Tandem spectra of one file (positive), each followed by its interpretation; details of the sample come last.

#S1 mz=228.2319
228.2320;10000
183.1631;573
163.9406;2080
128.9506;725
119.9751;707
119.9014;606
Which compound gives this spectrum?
Best ion formula, uncertain: C14H30NO+. tR 398 s.

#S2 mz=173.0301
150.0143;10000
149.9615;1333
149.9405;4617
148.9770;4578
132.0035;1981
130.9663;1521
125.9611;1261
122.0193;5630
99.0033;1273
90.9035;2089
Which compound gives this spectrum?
Likely inorganic or metal-containing ion. tR 860 s.

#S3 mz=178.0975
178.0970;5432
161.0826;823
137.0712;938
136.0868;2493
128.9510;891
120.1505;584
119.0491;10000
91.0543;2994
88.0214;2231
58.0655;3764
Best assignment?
Ion C9H12N3O+, likely [M+H]+ of C9H11N3O; structure open. tR 539 s.
Assigned peaks: 58.0655 = C3H8N+; 91.0543 = C7H7+ (C2H5N3O lost); 119.0491 = C8H7O+ (CH5N3 lost); 136.0868 = C7H10N3+ (C2H2O lost); 137.0712 = C7H9N2O+ (C2H3N lost); 178.0970 = C9H12N3O+ (precursor)

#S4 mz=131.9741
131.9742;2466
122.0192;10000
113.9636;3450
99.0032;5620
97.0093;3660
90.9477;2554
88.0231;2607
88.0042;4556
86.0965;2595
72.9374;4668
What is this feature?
Likely inorganic or metal-containing ion. tR 287 s.

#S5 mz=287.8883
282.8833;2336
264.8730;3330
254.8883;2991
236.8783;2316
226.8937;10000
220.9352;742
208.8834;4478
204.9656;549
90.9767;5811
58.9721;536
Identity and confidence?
Likely inorganic or metal-containing ion. tR 420 s.

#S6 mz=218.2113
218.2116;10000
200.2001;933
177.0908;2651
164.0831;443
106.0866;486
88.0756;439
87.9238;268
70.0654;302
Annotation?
The ion is C12H28NO2+. tR 257 s.

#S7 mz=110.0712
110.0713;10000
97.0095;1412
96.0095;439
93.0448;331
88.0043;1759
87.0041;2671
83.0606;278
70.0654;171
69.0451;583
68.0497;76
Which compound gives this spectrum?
Best ion formula, uncertain: C5H8N3+. This spectrum alone may not be enough to confirm it. tR 604 s.

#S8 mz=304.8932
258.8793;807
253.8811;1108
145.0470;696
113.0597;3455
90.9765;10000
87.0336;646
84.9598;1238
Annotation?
Likely inorganic or metal-containing ion. tR 356 s.

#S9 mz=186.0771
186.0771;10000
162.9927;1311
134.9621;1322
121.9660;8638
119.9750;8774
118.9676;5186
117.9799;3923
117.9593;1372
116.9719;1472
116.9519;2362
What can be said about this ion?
Likely inorganic or metal-containing ion. tR 576 s.

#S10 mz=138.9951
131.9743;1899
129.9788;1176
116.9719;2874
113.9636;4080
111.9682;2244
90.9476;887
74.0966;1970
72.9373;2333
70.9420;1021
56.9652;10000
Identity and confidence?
Likely inorganic or metal-containing ion. tR 362 s.

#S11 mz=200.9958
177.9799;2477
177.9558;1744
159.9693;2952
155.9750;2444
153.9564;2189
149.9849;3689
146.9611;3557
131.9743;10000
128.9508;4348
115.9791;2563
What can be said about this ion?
Likely inorganic or metal-containing ion. tR 245 s.

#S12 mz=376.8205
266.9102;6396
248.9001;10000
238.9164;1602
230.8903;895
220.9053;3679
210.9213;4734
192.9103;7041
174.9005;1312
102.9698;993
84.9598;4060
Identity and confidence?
Likely inorganic or metal-containing ion. tR 785 s.

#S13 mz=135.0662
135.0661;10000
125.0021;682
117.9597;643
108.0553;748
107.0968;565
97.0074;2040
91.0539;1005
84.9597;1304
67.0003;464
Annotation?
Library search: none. No formula scored well. Losses from the precursor: HCN to 108.0553. tR 106 s.

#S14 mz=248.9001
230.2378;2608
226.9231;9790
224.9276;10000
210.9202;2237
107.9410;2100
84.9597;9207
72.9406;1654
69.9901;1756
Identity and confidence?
Likely inorganic or metal-containing ion. tR 314 s.

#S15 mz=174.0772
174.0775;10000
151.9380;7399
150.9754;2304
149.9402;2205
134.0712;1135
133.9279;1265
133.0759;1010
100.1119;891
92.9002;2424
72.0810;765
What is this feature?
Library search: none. No formula scored well. tR 554 s.

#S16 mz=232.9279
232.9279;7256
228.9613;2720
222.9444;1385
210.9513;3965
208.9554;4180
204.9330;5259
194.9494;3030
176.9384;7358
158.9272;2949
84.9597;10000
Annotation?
Likely inorganic or metal-containing ion. tR 68 s.

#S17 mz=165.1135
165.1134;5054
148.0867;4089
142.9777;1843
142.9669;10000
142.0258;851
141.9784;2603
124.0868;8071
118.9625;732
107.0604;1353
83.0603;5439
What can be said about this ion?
The ion is C8H13N4+. tR 300 s.
Assigned peaks: 83.0603 = C4H7N2+ (C4H6N2 lost); 107.0604 = C6H7N2+ (C2H6N2 lost); 124.0868 = C6H10N3+ (C2H3N lost); 148.0867 = C8H10N3+ (NH3 lost); 165.1134 = C8H13N4+ (precursor)

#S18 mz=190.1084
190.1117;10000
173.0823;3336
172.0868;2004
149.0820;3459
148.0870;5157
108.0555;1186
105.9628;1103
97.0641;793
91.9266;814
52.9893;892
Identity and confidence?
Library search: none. No formula scored well. Losses from the precursor: NH3 to 173.0823. tR 494 s.

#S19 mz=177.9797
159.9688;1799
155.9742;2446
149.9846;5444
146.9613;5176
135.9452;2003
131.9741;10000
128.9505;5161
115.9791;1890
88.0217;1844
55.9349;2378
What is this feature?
Likely inorganic or metal-containing ion. tR 807 s.

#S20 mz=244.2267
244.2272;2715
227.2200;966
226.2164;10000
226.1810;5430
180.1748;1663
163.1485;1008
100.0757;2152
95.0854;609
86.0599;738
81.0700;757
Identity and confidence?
Ion C14H30NO2+, likely [M+H]+ of C14H29NO2; structure open. tR 322 s.
Assigned peaks: 81.0700 = C6H9+; 86.0599 = C4H8NO+; 95.0854 = C7H11+; 100.0757 = C5H10NO+; 163.1485 = C12H19+ (C2H11NO2 lost); 180.1748 = C12H22N+ (C2H8O2 lost); 226.2164 = C14H28NO+ (H2O lost); 244.2272 = C14H30NO2+ (precursor)

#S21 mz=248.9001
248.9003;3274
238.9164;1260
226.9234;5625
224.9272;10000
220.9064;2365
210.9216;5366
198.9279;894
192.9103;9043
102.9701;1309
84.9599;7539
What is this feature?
Likely inorganic or metal-containing ion. tR 870 s.

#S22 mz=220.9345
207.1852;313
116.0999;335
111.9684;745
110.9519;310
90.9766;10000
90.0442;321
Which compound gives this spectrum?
Likely inorganic or metal-containing ion. tR 505 s.

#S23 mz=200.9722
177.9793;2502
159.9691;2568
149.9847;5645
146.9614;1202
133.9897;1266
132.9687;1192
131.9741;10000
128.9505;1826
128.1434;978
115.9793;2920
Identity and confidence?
Likely inorganic or metal-containing ion. tR 451 s.

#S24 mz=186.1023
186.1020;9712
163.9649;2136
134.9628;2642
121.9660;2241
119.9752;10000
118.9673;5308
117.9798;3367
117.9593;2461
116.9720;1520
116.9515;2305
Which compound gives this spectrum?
Likely inorganic or metal-containing ion. tR 515 s.

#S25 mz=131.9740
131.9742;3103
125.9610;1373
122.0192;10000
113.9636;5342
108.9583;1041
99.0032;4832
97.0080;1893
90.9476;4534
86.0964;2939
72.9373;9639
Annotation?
Likely inorganic or metal-containing ion. tR 67 s.

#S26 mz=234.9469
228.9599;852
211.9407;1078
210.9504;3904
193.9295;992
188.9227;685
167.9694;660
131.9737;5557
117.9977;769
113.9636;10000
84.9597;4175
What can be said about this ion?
Likely inorganic or metal-containing ion. tR 796 s.

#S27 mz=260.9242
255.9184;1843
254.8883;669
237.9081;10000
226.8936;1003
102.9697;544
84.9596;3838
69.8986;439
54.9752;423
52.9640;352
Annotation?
Likely inorganic or metal-containing ion. tR 790 s.

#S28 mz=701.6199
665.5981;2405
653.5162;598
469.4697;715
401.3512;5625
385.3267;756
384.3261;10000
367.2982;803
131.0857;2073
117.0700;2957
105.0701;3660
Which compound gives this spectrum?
Tentatively CCCCCCC(O)CCCCCCCCCCC(=O)NCc1cccc(CNC(=O)CCCCCCCCCCC(O)CCCCCC)c1 or a related isomer (C44H80N2O4, [M+H]+). tR 585 s.
Possible structures for C44H80N2O4 [M+H]+ (probability): CCCCCCC(O)CCCCCCCCCCC(=O)NCc1cccc(CNC(=O)CCCCCCCCCCC(O)CCCCCC)c1 0.51; other 0.49
Assigned peaks: 105.0701 = C8H9+; 117.0700 = C9H9+; 131.0857 = C10H11+; 367.2982 = C26H39O+; 384.3261 = C26H42NO+; 401.3512 = C26H45N2O+; 665.5981 = C44H77N2O2+ (2 H2O lost)

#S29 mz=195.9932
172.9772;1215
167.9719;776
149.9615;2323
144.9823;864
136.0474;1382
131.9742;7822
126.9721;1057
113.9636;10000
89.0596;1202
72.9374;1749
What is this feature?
Likely inorganic or metal-containing ion. tR 452 s.

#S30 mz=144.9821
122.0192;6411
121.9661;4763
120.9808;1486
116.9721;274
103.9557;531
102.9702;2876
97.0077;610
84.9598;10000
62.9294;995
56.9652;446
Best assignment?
Likely inorganic or metal-containing ion. tR 8 s.

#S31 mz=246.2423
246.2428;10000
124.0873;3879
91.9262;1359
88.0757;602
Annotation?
Best ion formula, uncertain: C14H32NO2+. tR 399 s.

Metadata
Mass spectrometer: Q Exactive
Run details: run type: blank; method: Kinetex 2.6 um C18
Data set: NIST Standard Reference Material Human Serum - Column Comparability
Keywords: GNPS, NIST, Serum, Chromatography
Repository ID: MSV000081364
